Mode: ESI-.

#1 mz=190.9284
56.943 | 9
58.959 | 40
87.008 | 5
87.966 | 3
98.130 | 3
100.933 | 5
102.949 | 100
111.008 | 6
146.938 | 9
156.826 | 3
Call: Likely inorganic or metal-containing ion. Estimated probability 0.80. Elutes at 2.2 min. Collision energy 35.

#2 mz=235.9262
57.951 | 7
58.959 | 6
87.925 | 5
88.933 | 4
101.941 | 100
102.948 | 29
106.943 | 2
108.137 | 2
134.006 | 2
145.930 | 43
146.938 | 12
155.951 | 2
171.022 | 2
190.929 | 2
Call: Likely inorganic or metal-containing ion. Estimated probability 0.80. Elutes at 2.2 min. Collision energy 35.

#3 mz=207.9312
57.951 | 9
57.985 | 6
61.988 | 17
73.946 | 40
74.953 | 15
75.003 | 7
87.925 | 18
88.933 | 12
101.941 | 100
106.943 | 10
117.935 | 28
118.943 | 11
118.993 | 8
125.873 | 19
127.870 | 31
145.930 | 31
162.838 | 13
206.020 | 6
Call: Likely inorganic or metal-containing ion. Estimated probability 0.80. Elutes at 2.2 min. Collision energy 35.

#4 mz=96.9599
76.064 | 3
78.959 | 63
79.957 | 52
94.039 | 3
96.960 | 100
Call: Likely inorganic or metal-containing ion. This scan alone may not settle the call. Estimated probability 0.78. Elutes at 2.3 min. Collision energy 35.

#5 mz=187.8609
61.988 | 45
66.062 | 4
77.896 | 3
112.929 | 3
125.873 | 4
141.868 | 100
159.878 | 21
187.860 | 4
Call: Likely inorganic or metal-containing ion. This scan alone may not settle the call. Estimated probability 0.78. Elutes at 2.3 min. Collision energy 35.

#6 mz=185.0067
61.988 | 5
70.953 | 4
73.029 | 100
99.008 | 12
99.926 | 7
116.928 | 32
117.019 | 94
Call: [M-H+HCOONa]- of C4H6O4, probably Succinic acid, O=C(O)CCC(=O)O. Another ion of the same compound would help confirm this. Estimated probability 0.70. Elutes at 2.3 min. Collision energy 35.
Peaks:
  73.029 C3H5O2-
  99.008 C4H3O3- (piece *C(=O)CCC(=O)O)
  117.019 C4H5O4- loss of CHNaO2

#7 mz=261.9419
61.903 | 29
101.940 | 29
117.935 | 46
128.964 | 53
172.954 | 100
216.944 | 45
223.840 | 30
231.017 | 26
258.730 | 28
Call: Likely inorganic or metal-containing ion. Estimated probability 0.80. Elutes at 2.3 min. Collision energy 35.

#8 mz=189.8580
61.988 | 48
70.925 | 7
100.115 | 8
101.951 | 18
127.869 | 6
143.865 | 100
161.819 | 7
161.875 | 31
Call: Likely inorganic or metal-containing ion. Estimated probability 0.80. Elutes at 2.3 min. Collision energy 35.

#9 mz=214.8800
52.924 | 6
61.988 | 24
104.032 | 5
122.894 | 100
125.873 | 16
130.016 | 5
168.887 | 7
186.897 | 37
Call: Likely inorganic or metal-containing ion. Estimated probability 0.80. Elutes at 2.3 min. Collision energy 35.

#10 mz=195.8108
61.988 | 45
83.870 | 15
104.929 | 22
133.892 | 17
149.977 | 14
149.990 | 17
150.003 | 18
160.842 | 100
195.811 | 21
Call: Likely inorganic or metal-containing ion. Estimated probability 0.80. Elutes at 2.3 min. Collision energy 35.

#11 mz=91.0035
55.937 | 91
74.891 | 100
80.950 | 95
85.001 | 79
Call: Likely inorganic or metal-containing ion. Estimated probability 0.65. Elutes at 2.3 min. Collision energy 35.

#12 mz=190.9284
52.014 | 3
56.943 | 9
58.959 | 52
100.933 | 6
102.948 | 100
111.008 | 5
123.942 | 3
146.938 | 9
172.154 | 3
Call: Likely inorganic or metal-containing ion. Estimated probability 0.80. Elutes at 2.3 min. Collision energy 35.

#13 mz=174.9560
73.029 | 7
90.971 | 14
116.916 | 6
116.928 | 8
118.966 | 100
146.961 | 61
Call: Reads as calcium adduct ion (CaC3H3O6-). Estimated probability 0.89. Elutes at 2.3 min. Collision energy 35.

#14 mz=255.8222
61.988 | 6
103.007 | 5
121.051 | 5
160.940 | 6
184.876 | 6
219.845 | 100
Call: Likely inorganic or metal-containing ion. This scan alone may not settle the call. Estimated probability 0.78. Elutes at 2.3 min. Collision energy 35.

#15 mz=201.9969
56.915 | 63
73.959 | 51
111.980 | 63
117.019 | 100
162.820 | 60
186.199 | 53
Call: Likely inorganic or metal-containing ion. Estimated probability 0.65. Elutes at 2.3 min. Collision energy 35.

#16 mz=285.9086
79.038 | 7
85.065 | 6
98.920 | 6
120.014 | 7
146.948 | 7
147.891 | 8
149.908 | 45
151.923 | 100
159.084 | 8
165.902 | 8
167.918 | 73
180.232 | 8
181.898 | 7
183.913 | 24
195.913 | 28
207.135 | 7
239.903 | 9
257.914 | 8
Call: Likely inorganic or metal-containing ion. Estimated probability 0.80. Elutes at 2.3 min. Collision energy 35.

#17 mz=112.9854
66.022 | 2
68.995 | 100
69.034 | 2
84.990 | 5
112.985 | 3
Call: [M-H]- of C2HF3O2, probably Trifluoroacetic acid, O=C(O)C(F)(F)F. Likely class: Carboxylic acids and derivatives. Estimated probability 0.81. Elutes at 2.3 min. Collision energy 35.
Possible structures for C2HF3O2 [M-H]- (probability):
  Trifluoroacetic acid, O=C(O)C(F)(F)F, p=0.81
  none of these, p=0.19
Peaks:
  68.995 CF3- loss of CO2
  84.990 CF3O- loss of CO
  112.985 precursor

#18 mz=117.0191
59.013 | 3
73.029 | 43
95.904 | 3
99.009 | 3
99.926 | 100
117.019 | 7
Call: [M-H]- of C4H6O4, probably Succinic acid, O=C(O)CCC(=O)O. The spectrum may be mixed. Elutes at 2.3 min. Collision energy 35.

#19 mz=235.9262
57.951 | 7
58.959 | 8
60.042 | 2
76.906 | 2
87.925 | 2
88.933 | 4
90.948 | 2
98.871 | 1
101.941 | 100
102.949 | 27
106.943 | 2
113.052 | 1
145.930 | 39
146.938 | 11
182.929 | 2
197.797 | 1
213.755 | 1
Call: Likely inorganic or metal-containing ion. Estimated probability 0.80. Elutes at 2.3 min. Collision energy 35.

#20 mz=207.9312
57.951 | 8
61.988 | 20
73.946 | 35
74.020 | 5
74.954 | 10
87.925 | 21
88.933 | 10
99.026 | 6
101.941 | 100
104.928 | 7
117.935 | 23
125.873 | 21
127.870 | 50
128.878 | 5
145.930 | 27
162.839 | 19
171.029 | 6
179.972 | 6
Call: Likely inorganic or metal-containing ion. Estimated probability 0.80. Elutes at 2.3 min. Collision energy 35.

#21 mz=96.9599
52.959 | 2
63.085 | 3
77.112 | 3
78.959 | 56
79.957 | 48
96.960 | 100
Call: Likely inorganic or metal-containing ion. Estimated probability 0.65. Elutes at 2.3 min. Collision energy 35.

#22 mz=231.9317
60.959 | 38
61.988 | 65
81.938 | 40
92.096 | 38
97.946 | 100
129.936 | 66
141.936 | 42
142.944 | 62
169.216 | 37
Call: Likely inorganic or metal-containing ion. Estimated probability 0.65. Elutes at 2.3 min. Collision energy 35.

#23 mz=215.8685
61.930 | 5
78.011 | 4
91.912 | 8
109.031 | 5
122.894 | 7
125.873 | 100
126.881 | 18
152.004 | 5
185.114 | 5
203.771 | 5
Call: Likely inorganic or metal-containing ion. Estimated probability 0.80. Elutes at 2.3 min. Collision energy 35.

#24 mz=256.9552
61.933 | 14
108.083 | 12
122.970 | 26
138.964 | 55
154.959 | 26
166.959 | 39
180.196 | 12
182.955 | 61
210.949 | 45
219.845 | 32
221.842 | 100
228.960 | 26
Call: Likely inorganic or metal-containing ion. Estimated probability 0.80. Elutes at 2.3 min. Collision energy 35.

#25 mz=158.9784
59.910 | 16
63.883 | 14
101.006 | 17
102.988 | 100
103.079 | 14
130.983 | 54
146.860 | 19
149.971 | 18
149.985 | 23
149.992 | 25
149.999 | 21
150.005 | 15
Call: Reads as magnesium adduct ion (MgC3H3O6-). This scan alone may not settle the call. Estimated probability 0.84. Elutes at 2.4 min. Collision energy 35.

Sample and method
Sample origin: Vibrio cholerae
MS platform: Thermo Fusion Orbitrap
This injection: material: bacterial cells; genotype: wild type; method: rp neg; strain: N16961 background; sample source: Bacterial origin
Data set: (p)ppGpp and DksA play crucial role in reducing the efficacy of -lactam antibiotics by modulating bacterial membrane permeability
